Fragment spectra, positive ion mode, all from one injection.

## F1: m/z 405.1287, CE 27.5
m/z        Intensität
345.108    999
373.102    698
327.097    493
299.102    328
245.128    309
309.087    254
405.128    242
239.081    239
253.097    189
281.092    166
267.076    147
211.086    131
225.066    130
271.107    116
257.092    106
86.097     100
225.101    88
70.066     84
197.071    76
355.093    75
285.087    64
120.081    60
Precursor loses CH4O to 373.102, C2H4O2 to 345.108, C6H12O6 to 225.066. Formula candidates: C19H21N2O8+, score 0.89. If right, neutral C19H20N2O8, [M+H]+. If C19H21N2O8+: fragment formulas: 373.102 C18H17N2O7+, 355.093 C18H15N2O6+, 345.108 C17H17N2O6+, 327.097 C17H15N2O5+, 309.087 C17H13N2O4+, 299.102 C16H15N2O4+, 285.087 C15H13N2O4+, 281.092 C16H13N2O3+, 271.107 C15H15N2O3+, 267.076 C15H11N2O3+, 257.092 C14H13N2O3+, 253.097 C15H13N2O2+, 245.128 C14H17N2O2+, 239.081 C14H11N2O2+, 225.066 C13H9N2O2+, 211.086 C13H11N2O+, 197.071 C12H9N2O+, 120.081 C8H10N+, 86.097 C5H12N+, 70.066 C4H8N+. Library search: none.

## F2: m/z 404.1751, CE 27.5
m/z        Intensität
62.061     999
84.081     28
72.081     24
By mass alone: 62.061 C2H8NO+. Formula candidates: C14H30NO12+, score 0.68. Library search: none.

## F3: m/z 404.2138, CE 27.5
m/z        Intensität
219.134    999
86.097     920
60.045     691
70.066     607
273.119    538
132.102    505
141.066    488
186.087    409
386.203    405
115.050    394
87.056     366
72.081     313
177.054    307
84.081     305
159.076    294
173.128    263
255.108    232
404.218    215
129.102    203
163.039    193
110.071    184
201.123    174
Likely formula C16H29N5O7 ([M+H]+, ion C16H30N5O7+). Confidence 0.71.
Fragment ions: 60.045: C2H6NO+; 70.066: C4H8N+; 72.081: C4H10N+; 84.081: C5H10N+; 86.097: C5H12N+; 87.056: C3H7N2O+; 110.071: C5H8N3+; 115.050: C4H7N2O2+; 129.102: C6H13N2O+; 132.102: C6H14NO2+; 141.066: C6H9N2O2+; 159.076: C6H11N2O3+; 163.039: C9H7O3+; 173.128: C8H17N2O2+; 177.054: C10H9O3+; 186.087: C7H12N3O3+; 201.123: C9H17N2O3+; 219.134: C9H19N2O4+; 255.108: C10H15N4O4+; 273.119: C10H17N4O5+; 386.203: C16H28N5O6+ loss of H2O; 404.218: precursor

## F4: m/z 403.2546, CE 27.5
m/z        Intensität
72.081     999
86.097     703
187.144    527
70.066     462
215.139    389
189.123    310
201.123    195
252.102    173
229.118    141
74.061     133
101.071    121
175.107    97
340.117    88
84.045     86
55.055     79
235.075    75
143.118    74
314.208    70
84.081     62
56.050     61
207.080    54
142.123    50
Likely formula C18H34N4O6 ([M+H]+, ion C18H35N4O6+). Confidence 0.87.
Fragment ions: 55.055: C4H7+; 56.050: C3H6N+; 70.066: C4H8N+; 72.081: C4H10N+; 74.061: C3H8NO+; 84.045: C4H6NO+; 84.081: C5H10N+; 86.097: C5H12N+; 101.071: C4H9N2O+; 142.123: C8H16NO+; 143.118: C7H15N2O+; 175.107: C7H15N2O3+; 187.144: C9H19N2O2+; 189.123: C8H17N2O3+; 201.123: C9H17N2O3+; 207.080: C15H11O+; 215.139: C10H19N2O3+; 229.118: C10H17N2O4+; 314.208: C15H28N3O4+ loss of C3H7NO2

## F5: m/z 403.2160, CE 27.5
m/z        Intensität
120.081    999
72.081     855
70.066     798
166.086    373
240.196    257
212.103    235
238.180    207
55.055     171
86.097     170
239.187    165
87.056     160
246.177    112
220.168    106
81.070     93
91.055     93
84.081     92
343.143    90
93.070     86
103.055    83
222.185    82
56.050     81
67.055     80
By mass alone: 120.081 C8H10N+, 103.055 C8H7+, 93.070 C7H9+, 91.055 C7H7+, 87.056 C3H7N2O+, 86.097 C5H12N+, 84.081 C5H10N+, 81.070 C6H9+, 72.081 C4H10N+, 70.066 C4H8N+, 67.055 C5H7+, 56.050 C3H6N+, 55.055 C4H7+. Formula: undetermined. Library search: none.

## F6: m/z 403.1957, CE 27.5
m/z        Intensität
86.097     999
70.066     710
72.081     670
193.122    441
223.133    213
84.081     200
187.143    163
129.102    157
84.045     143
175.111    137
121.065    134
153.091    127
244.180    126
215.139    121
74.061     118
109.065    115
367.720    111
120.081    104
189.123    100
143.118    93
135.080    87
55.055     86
Precursor loses C6H12O6 to 223.133. By mass alone: 143.118 C7H15N2O+, 121.065 C8H9O+, 120.081 C8H10N+, 109.065 C7H9O+, 86.097 C5H12N+, 84.081 C5H10N+, 84.045 C4H6NO+, 74.061 C3H8NO+, 72.081 C4H10N+, 70.066 C4H8N+, 55.055 C4H7+. Formula: undetermined. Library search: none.

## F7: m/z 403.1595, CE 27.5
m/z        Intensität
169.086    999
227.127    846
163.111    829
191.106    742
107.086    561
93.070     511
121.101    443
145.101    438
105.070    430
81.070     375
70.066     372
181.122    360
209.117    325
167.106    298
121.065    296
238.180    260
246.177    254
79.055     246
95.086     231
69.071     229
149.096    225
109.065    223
Precursor loses C6H8O6 to 227.127, C12H20O10 to 79.055. By mass alone: 145.101 C11H13+, 121.101 C9H13+, 109.065 C7H9O+, 107.086 C8H11+, 105.070 C8H9+, 95.086 C7H11+, 93.070 C7H9+, 81.070 C6H9+, 79.055 C6H7+, 70.066 C4H8N+, 69.071 C5H9+. Formula: undetermined. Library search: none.

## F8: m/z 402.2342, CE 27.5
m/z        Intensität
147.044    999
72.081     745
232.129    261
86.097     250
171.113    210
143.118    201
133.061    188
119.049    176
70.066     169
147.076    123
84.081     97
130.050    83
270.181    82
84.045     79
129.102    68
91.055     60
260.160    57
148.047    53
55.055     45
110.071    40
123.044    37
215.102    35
Best ion formula, uncertain: C17H32N5O6+. Confidence 0.80.
Fragment ions: 55.055: C4H7+; 70.066: C4H8N+; 72.081: C4H10N+; 84.045: C4H6NO+; 84.081: C5H10N+; 86.097: C5H12N+; 91.055: C7H7+; 110.071: C5H8N3+; 119.049: C8H7O+; 129.102: C6H13N2O+; 130.050: C5H8NO3+; 133.061: C4H9N2O3+; 143.118: C7H15N2O+; 147.044: C9H7O2+; 147.076: C5H11N2O3+; 171.113: C8H15N2O2+; 232.129: C9H18N3O4+; 260.160: C11H22N3O4+; 270.181: C13H24N3O3+

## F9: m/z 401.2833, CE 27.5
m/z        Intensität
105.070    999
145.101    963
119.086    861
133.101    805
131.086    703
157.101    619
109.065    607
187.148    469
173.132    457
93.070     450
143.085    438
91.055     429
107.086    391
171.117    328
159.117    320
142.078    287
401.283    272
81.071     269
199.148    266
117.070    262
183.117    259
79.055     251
Formula candidates: C29H37O+, score 0.88. If C29H37O+: peaks explained: 199.148 C15H19+, 187.148 C14H19+, 183.117 C14H15+, 173.132 C13H17+, 171.117 C13H15+, 159.117 C12H15+, 157.101 C12H13+, 145.101 C11H13+, 143.085 C11H11+, 133.101 C10H13+, 131.086 C10H11+, 119.086 C9H11+, 117.070 C9H9+, 109.065 C7H9O+, 107.086 C8H11+, 105.070 C8H9+, 93.070 C7H9+, 91.055 C7H7+, 81.071 C6H9+, 79.055 C6H7+. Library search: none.

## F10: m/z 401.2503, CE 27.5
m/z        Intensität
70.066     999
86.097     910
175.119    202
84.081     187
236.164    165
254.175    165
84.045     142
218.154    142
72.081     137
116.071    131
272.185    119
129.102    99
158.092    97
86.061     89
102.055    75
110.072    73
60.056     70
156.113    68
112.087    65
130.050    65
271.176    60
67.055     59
Best ion formula, uncertain: C17H33N6O5+. Confidence 0.57.
Fragment ions: 67.055: C5H7+; 70.066: C4H8N+; 72.081: C4H10N+; 84.045: C4H6NO+; 84.081: C5H10N+; 86.061: C4H8NO+; 86.097: C5H12N+; 102.055: C4H8NO2+; 110.072: C5H8N3+; 112.087: C5H10N3+; 116.071: C5H10NO2+; 129.102: C6H13N2O+; 130.050: C5H8NO3+; 156.113: C7H14N3O+; 158.092: C6H12N3O2+; 175.119: C6H15N4O2+; 218.154: C14H20NO+; 236.164: C14H22NO2+; 254.175: C14H24NO3+; 271.176: C12H23N4O3+; 272.185: C14H26NO4+

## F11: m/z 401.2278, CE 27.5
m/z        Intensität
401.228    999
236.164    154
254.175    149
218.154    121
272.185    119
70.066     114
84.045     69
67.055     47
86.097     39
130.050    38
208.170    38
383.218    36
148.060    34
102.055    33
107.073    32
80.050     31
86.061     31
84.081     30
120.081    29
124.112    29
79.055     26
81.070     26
Best ion formula, uncertain: C19H33N2O7+. Confidence 0.79.
Fragment ions: 67.055: C5H7+; 70.066: C4H8N+; 79.055: C6H7+; 80.050: C5H6N+; 81.070: C6H9+; 84.045: C4H6NO+; 84.081: C5H10N+; 86.061: C4H8NO+; 86.097: C5H12N+; 102.055: C4H8NO2+; 107.073: C7H9N+•; 120.081: C8H10N+; 124.112: C8H14N+; 130.050: C5H8NO3+; 148.060: C5H10NO4+; 208.170: C13H22NO+; 218.154: C14H20NO+; 236.164: C14H22NO2+; 254.175: C14H24NO3+; 272.185: C14H26NO4+; 383.218: C19H31N2O6+ loss of H2O; 401.228: precursor

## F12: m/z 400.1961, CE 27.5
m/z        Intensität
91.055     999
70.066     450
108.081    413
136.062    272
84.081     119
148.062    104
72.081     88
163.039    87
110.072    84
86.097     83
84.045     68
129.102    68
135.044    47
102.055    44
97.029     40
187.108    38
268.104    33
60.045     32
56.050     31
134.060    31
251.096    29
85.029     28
Best ion formula, uncertain: C19H30NO8+. Confidence 0.55.
Candidates for C19H29NO8 [M+H]+, with the chance of each: O=C(O)CCOCCOCCOCCOCCNC(=O)OCc1ccccc1 (0.39); something else (0.61)
Fragment ions: 70.066: C4H8N+; 72.081: C4H10N+; 84.045: C4H6NO+; 84.081: C5H10N+; 86.097: C5H12N+; 91.055: C7H7+; 97.029: C5H5O2+; 102.055: C4H8NO2+; 108.081: C7H10N+; 135.044: C8H7O2+; 148.062: C5H10NO4+; 163.039: C9H7O3+

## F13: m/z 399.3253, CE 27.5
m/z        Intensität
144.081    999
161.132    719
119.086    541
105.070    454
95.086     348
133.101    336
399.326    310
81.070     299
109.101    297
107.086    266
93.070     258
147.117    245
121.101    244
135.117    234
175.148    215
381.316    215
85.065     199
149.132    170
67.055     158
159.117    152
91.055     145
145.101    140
Ion formula C27H43O2+; adduct and structure open. Confidence 0.98.
Fragment ions: 67.055: C5H7+; 81.070: C6H9+; 85.065: C5H9O+; 91.055: C7H7+; 93.070: C7H9+; 95.086: C7H11+; 105.070: C8H9+; 107.086: C8H11+; 109.101: C8H13+; 119.086: C9H11+; 121.101: C9H13+; 133.101: C10H13+; 135.117: C10H15+; 145.101: C11H13+; 147.117: C11H15+; 149.132: C11H17+; 159.117: C12H15+; 161.132: C12H17+; 175.148: C13H19+; 381.316: C27H41O+ loss of H2O; 399.326: precursor

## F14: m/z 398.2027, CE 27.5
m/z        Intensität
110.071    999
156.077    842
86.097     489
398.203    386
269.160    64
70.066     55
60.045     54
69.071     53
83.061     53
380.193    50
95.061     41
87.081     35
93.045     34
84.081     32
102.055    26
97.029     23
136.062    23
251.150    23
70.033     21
Tentatively CC(C)CC(NC(=O)C(N)CCC(=O)O)C(=O)NC(Cc1cnc[nH]1)C(=O)O or a related isomer (C17H27N5O6, [M+H]+). Confidence 0.51.
Fragment ions: 60.045: C2H6NO+; 69.071: C5H9+; 70.066: C4H8N+; 83.061: C4H7N2+; 86.097: C5H12N+; 95.061: C5H7N2+; 110.071: C5H8N3+; 156.077: C6H10N3O2+; 269.160: C12H21N4O3+; 380.193: C17H26N5O5+ loss of H2O; 398.203: precursor

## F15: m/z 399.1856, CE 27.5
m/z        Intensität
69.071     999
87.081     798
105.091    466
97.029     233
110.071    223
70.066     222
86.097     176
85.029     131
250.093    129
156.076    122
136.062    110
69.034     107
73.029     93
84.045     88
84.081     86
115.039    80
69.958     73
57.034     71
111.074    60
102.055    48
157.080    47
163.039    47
By mass alone: 156.076 C6H10N3O2+, 115.039 C5H7O3+, 110.071 C5H8N3+, 105.091 C5H13O2+, 97.029 C5H5O2+, 87.081 C5H11O+, 86.097 C5H12N+, 85.029 C4H5O2+, 84.081 C5H10N+, 84.045 C4H6NO+, 73.029 C3H5O2+, 70.066 C4H8N+, 69.071 C5H9+, 69.034 C4H5O+, 57.034 C3H5O+. Formula: undetermined. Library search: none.

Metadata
Organism listed for the study: Carica papaya
Mass spectrometer: Q Exactive
Dataset: Reference metabolome of Carica papaya, several tissues, redundant spectra removed
